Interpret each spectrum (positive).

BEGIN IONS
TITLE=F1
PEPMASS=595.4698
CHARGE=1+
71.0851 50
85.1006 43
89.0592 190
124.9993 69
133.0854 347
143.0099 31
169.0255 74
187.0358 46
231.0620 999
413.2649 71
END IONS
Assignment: Formula candidates: C32H68O7P+ 0.62. The first would be C32H67O7P as [M+H]+. If C32H68O7P+: fragments: 413.2649 C19H42O7P+, 231.0620 C6H16O7P+, 187.0358 C4H12O6P+, 169.0255 C4H10O5P+, 124.9993 C2H6O4P+, 85.1006 C6H13+, 71.0851 C5H11+. RT = 632 s

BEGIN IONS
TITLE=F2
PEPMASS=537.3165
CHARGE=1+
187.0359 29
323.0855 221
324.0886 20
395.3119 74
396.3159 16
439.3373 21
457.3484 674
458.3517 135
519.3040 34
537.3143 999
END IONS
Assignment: Likely formula C24H51O9P ([M+Na]+, ion C24H51NaO9P+). Confidence 0.79. RT = 635 s.
Peak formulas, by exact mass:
537.3143 = precursor
519.3040 = C24H49NaO8P+ (loss of H2O)
457.3484 = C24H50NaO6+ (loss of HPO3)
395.3119 = C22H44NaO4+
323.0855 = C10H21NaO8P+
Chance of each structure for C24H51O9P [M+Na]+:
CCCCCCCCCCCCCCOCCOCCOCCOCCOCCOP(=O)(O)O (in silico) (19%)
other (81%)

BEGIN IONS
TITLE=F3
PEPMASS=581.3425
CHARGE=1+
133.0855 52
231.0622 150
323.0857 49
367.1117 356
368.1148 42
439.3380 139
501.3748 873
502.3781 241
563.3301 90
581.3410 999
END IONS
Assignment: Tentatively CCCCCCCCCCCCCCOCCOCCOCCOCCOCCOCCOP(=O)(O)O or a related isomer (C26H55O10P, [M+Na]+). Confidence 0.53. RT = 639 s.
Peak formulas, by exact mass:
581.3410 = precursor
563.3301 = C26H53NaO9P+ (loss of H2O)
501.3748 = C26H54NaO7+ (loss of HPO3)
439.3380 = C24H48NaO5+
367.1117 = C12H25NaO9P+
323.0857 = C10H21NaO8P+
Chance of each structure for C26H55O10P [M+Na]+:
CCCCCCCCCCCCCCOCCOCCOCCOCCOCCOCCOP(=O)(O)O (53%)
other (47%)

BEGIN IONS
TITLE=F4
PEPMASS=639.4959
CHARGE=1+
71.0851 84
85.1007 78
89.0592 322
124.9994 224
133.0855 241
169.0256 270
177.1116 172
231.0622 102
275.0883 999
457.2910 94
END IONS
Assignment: Likely formula C34H71O8P ([M+H]+, ion C34H72O8P+). Confidence 0.80. RT = 642 s.
Peak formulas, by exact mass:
457.2910 = C21H46O8P+
275.0883 = C8H20O8P+
231.0622 = C6H16O7P+
169.0256 = C4H10O5P+
124.9994 = C2H6O4P+
85.1007 = C6H13+
71.0851 = C5H11+
Chance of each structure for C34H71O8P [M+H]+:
bis[2-(2-tridecoxyethoxy)ethyl] hydrogen phosphate, CCCCCCCCCCCCCOCCOCCOP(=O)(O)OCCOCCOCCCCCCCCCCCCC (30%)
CCCCCCCCCCCCCCCCCCCCCCCCCCOCCOCCOCCOCCOP(=O)(O)O (in silico) (3%)
CCCCCCCCCCCCCOCCOCCOCCOCCOP(=O)(O)OCCCCCCCCCCCCC (in silico) (3%)
other (64%)

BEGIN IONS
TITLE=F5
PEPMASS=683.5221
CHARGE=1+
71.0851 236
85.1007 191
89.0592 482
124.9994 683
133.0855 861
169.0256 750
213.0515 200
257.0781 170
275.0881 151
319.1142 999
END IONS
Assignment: Fragments with one fitting formula: 89.0592 C4H9O2+, 85.1007 C6H13+, 71.0851 C5H11+. Formula candidates: C36H76O9P+ 0.27. RT = 643 s

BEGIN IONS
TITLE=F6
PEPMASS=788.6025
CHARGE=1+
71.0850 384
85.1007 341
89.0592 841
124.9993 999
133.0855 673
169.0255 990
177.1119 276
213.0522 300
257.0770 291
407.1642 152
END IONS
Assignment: Fragments with one fitting formula: 89.0592 C4H9O2+, 85.1007 C6H13+, 71.0850 C5H11+. RT = 662 s

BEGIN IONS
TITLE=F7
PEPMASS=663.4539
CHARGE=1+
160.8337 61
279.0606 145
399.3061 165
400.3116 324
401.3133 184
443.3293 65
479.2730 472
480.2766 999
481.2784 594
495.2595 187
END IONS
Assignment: Composition C42H64O4P+; not identified further. A better scan would help confirm this. RT = 663 s

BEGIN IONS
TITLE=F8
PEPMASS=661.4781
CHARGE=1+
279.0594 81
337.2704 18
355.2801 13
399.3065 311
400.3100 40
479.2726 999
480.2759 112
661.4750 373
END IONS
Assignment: Likely formula C34H71O8P ([M+Na]+, ion C34H71NaO8P+). This ion alone may not settle the call. Confidence 0.75. RT = 668 s.
Peak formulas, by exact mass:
661.4750 = precursor
479.2726 = C21H45NaO8P+
399.3065 = C21H44NaO5+
279.0594 = C8H17NaO7P+

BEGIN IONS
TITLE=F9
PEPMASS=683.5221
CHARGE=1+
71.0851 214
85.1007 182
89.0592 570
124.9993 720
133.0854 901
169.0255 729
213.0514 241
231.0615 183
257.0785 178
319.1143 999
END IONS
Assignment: Fragments with one fitting formula: 89.0592 C4H9O2+, 85.1007 C6H13+, 71.0851 C5H11+. RT = 669 s

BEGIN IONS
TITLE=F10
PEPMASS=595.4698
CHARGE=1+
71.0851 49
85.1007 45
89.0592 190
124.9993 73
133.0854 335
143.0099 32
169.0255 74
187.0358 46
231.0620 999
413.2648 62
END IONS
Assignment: Formula candidates: C32H68O7P+ 0.63. The first would be C32H67O7P as [M+H]+. If C32H68O7P+: main product ions: 413.2648 C19H42O7P+, 231.0620 C6H16O7P+, 187.0358 C4H12O6P+, 169.0255 C4H10O5P+, 124.9993 C2H6O4P+, 85.1007 C6H13+, 71.0851 C5H11+. RT = 670 s

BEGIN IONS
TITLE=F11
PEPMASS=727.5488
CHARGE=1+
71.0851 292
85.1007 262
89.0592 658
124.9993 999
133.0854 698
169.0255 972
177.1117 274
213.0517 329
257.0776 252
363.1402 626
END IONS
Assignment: Fragments with one fitting formula: 89.0592 C4H9O2+, 85.1007 C6H13+, 71.0851 C5H11+. Formula candidates: C38H80O10P+ 0.31. RT = 673 s

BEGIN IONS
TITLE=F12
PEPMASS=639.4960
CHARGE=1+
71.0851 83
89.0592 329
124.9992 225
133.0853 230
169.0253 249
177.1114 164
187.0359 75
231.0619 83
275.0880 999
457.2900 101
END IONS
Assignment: Likely formula C34H71O8P ([M+H]+, ion C34H72O8P+). Confidence 0.80. RT = 678 s.
Peak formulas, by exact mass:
457.2900 = C21H46O8P+
275.0880 = C8H20O8P+
231.0619 = C6H16O7P+
187.0359 = C4H12O6P+
169.0253 = C4H10O5P+
124.9992 = C2H6O4P+
71.0851 = C5H11+
Chance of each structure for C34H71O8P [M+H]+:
bis[2-(2-tridecoxyethoxy)ethyl] hydrogen phosphate, CCCCCCCCCCCCCOCCOCCOP(=O)(O)OCCOCCOCCCCCCCCCCCCC (30%)
CCCCCCCCCCCCCCCCCCCCCCCCCCOCCOCCOCCOCCOP(=O)(O)O (in silico) (3%)
CCCCCCCCCCCCCOCCOCCOCCOCCOP(=O)(O)OCCCCCCCCCCCCC (in silico) (3%)
other (64%)

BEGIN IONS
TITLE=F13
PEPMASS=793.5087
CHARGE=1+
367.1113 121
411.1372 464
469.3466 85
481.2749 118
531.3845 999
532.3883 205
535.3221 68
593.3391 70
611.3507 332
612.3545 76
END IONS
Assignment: Tentative composition C42H74NaO12+. A better scan would help confirm this. RT = 686 s

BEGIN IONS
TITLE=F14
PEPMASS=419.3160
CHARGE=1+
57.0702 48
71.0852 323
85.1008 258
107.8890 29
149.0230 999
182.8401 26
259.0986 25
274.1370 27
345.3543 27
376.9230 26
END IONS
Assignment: Formula candidates: C26H43O4+ 0.87. The first would be C26H42O4 as [M+H]+. If C26H43O4+: fragments: 149.0230 C8H5O3+, 85.1008 C6H13+, 71.0852 C5H11+, 57.0702 C4H9+. RT = 697 s

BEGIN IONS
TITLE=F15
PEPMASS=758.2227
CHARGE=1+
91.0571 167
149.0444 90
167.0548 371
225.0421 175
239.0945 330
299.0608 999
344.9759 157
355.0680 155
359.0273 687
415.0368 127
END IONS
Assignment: Likely siloxane background ion. Confidence 0.95. RT = 708 s

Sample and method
Instrument: LTQ Orbitrap Elite
Run type: pooled QC
Study: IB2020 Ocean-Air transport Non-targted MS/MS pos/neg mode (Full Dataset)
